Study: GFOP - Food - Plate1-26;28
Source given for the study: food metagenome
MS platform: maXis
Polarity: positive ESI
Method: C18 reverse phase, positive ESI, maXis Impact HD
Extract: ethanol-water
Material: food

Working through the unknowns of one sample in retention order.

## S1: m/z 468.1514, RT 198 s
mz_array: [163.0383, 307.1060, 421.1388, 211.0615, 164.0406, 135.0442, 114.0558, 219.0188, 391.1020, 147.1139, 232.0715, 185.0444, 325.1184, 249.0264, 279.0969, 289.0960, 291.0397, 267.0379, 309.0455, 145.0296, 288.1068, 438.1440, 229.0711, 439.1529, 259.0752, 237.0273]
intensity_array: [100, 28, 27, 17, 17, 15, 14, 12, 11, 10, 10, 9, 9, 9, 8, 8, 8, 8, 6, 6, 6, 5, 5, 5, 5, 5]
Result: No formula scored well. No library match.

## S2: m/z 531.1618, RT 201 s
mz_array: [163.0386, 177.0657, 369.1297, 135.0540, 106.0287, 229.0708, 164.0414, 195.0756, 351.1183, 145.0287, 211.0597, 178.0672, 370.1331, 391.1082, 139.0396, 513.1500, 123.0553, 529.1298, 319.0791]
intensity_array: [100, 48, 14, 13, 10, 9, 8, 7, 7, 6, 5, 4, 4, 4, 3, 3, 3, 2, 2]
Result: No formula scored well. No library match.

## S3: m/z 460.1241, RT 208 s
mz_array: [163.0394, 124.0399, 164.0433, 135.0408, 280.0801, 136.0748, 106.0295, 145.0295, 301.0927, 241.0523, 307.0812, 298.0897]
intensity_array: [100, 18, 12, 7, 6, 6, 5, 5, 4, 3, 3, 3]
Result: Ion C22H22NO10+, likely [M+H]+ of C22H21NO10; structure open. Likely class: Organooxygen compounds. Confidence 0.86.
Peak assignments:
  280.0801 C13H14NO6+
  163.0394 C9H7O3+
  136.0748 C8H10NO+
  124.0399 C6H6NO2+
  106.0295 C6H4NO+
